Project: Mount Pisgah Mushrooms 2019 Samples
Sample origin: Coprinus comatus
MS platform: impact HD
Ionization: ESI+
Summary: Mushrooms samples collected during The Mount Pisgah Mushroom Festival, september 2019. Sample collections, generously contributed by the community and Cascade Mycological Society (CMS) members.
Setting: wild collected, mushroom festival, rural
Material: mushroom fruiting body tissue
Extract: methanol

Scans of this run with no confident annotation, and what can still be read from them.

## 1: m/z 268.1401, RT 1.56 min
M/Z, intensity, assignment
105.042, 1000, 
134.072, 678, C9H10O+•
136.037, 222, 
120.055, 174, 
106.045, 165, 
268.143, 143, 
103.026, 61, 
204.961, 56, 
136.966, 52, 
91.024, 47, 
200.993, 45, 
135.075, 43, 
84.929, 39, 
180.082, 39, 
Annotation?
[M+H]+ of C10H21NO7; best candidate, uncertain: voglibose, OCC(CO)NC1CC(O)(CO)C(O)C(O)C1O. (p = 0.60).
Possible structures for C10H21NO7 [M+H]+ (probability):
  voglibose, OCC(CO)NC1CC(O)(CO)C(O)C(O)C1O 0.60
  something else 0.40

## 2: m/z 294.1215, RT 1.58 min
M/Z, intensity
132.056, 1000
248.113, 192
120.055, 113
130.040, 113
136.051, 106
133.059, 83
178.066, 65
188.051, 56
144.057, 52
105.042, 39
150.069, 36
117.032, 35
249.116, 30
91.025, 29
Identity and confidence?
Small ions: 120.055 C6H6N3+. Tentative formulas, best first: C12H16N5O4+ 0.13. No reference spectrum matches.

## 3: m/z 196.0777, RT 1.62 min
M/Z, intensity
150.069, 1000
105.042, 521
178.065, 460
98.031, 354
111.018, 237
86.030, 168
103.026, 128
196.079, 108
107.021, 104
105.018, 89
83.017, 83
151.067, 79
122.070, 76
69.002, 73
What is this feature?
No formula scored well. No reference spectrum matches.

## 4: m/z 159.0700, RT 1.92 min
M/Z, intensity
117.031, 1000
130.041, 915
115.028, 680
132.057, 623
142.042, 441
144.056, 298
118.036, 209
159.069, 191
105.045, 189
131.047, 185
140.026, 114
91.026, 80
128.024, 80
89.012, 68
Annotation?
Precursor loses NH3 to 142.042. No formula scored well. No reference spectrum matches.

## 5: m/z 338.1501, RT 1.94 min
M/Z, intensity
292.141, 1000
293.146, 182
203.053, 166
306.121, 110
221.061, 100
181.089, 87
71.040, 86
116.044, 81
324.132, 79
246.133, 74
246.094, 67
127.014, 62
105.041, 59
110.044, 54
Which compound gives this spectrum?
Ion formula probably C19H20N3O3+.

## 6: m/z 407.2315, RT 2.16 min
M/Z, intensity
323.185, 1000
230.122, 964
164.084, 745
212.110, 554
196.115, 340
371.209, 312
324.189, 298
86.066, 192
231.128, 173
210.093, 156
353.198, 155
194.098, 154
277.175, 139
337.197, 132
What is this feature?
Precursor loses 2 H2O to 371.209, 3 H2O to 353.198. No formula scored well. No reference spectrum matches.

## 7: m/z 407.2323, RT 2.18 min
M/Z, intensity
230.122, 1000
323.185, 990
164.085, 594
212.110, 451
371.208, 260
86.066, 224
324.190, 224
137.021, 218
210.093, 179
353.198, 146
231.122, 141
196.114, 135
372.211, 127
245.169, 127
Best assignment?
Precursor loses 3 H2O to 353.198. No formula scored well. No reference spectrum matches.

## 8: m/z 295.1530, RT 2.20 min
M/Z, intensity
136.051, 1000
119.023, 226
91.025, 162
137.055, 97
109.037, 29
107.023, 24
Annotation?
Tentative formulas, best first: C16H23O5+ 0.10. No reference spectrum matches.

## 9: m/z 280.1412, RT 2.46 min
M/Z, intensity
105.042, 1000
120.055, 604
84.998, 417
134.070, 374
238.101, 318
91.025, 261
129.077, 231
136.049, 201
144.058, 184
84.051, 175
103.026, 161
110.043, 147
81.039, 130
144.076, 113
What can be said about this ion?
Small ions: 144.076 C5H10N3O2+, 134.070 C7H8N3+, 120.055 C6H6N3+. No formula scored well. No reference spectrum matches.

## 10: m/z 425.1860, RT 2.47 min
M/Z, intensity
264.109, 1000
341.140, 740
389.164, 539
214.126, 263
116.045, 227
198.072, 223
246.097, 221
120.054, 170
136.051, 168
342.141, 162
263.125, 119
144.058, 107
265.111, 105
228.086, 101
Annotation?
Precursor loses 2 H2O to 389.164. No formula scored well. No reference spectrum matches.

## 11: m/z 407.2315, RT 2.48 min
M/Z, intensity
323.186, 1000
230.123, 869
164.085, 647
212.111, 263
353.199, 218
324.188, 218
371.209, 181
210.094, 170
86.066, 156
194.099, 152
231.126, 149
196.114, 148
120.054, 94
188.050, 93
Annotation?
Precursor loses 2 H2O to 371.209, 3 H2O to 353.199. No formula scored well. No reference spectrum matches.

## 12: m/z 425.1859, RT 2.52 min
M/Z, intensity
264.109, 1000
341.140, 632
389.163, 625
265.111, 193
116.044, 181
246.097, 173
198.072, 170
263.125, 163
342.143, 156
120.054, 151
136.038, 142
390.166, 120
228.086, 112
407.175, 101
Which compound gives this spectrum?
Precursor loses H2O to 407.175, 2 H2O to 389.163. No formula scored well. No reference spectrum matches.

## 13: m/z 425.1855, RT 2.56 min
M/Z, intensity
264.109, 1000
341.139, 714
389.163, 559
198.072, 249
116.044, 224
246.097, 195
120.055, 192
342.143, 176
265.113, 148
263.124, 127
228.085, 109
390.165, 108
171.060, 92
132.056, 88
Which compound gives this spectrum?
Precursor loses 2 H2O to 389.163. Small ions: 120.055 C6H6N3+. No formula scored well. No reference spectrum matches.

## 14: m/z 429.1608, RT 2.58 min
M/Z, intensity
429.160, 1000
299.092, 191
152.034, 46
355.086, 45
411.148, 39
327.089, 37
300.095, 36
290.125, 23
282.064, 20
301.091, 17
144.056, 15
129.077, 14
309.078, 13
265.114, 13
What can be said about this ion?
Precursor loses H2O to 411.148. No formula scored well. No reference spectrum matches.

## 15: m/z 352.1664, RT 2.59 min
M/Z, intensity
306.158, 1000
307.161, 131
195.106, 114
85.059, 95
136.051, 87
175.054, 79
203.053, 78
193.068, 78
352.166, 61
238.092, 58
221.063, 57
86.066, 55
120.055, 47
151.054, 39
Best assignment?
Ion formula probably C20H22N3O3+. Another ion of the same compound would help confirm this.

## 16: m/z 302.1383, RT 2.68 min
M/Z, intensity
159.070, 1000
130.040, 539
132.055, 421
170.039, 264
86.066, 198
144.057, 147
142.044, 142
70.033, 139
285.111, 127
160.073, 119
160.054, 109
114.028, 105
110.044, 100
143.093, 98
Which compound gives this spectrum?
Precursor loses NH3 to 285.111. Small ions: 132.055 C7H6N3+, 130.040 C7H4N3+. No formula scored well. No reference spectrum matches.

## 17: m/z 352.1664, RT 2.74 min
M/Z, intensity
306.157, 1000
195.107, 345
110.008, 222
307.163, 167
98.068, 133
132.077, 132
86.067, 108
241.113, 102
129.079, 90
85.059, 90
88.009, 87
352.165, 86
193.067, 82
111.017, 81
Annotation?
Ion formula probably C20H22N3O3+. Another ion of the same compound would help confirm this.

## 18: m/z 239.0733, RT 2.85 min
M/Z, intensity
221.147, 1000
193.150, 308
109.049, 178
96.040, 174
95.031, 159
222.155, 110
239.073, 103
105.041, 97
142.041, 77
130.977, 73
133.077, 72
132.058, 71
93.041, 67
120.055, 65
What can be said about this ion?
No formula scored well. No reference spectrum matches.

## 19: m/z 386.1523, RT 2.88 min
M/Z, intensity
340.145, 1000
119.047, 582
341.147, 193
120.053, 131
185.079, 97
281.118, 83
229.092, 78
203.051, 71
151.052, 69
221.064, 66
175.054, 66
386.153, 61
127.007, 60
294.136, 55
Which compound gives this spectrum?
Precursor loses CH2O2 to 340.145. Tentative formulas, best first: C18H25N3NaO3S+ 0.08. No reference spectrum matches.

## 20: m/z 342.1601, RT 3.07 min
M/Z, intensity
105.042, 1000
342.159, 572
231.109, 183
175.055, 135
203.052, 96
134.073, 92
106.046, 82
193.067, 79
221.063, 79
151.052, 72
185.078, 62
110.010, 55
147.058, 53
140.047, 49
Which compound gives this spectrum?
No formula scored well. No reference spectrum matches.

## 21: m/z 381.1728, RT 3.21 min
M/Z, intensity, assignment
144.057, 1000, C10H8O+•
250.092, 202, 
145.061, 112, 
203.052, 87, 
221.064, 48, 
251.096, 30, 
175.055, 28, 
143.049, 28, 
117.043, 25, 
132.056, 23, 
193.066, 22, 
Best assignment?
Ion formula probably C24H21N4O+. This scan alone may not settle the call. (p = 0.64)

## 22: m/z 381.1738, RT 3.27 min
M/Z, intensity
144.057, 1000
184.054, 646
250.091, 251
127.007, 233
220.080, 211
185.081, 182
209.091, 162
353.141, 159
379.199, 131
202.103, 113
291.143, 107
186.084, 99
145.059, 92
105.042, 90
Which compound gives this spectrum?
Ion formula probably C24H21N4O+. This scan alone may not settle the call. Much of the strong signal is not assigned to this ion.

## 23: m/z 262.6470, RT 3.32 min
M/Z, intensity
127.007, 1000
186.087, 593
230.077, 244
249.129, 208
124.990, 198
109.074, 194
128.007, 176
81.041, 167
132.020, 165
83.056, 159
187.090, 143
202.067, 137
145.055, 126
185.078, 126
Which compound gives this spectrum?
No formula scored well. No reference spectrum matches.

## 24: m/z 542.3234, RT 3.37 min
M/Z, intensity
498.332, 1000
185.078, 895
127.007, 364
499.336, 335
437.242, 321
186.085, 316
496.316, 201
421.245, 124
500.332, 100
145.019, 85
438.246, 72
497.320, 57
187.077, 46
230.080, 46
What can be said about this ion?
Precursor loses CO2 to 498.332, CH2O2 to 496.316. No formula scored well. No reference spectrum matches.

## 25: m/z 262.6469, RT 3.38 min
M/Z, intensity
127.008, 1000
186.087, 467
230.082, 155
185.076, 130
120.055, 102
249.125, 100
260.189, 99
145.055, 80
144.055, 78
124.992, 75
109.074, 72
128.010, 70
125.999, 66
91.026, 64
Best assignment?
No formula scored well. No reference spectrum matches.

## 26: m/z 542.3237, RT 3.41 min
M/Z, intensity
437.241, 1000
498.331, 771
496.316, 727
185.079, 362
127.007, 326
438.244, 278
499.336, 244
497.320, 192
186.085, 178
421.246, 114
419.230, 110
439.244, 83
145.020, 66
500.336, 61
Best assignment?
Precursor loses CO2 to 498.331, CH2O2 to 496.316. No formula scored well. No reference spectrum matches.

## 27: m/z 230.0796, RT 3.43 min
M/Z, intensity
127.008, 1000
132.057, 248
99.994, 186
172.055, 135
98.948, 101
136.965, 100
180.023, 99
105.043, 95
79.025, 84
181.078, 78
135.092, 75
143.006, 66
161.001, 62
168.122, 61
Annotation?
No formula scored well. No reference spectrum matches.

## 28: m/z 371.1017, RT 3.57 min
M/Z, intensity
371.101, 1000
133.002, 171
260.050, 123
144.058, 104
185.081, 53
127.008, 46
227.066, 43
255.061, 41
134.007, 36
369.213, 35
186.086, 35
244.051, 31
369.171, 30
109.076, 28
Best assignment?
Small ions: 109.076 C6H9N2+. No formula scored well. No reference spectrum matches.

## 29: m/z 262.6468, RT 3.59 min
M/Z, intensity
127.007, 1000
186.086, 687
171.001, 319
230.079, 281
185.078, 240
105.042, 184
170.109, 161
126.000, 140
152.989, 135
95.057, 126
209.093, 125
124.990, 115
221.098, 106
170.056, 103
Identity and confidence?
No formula scored well. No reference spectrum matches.
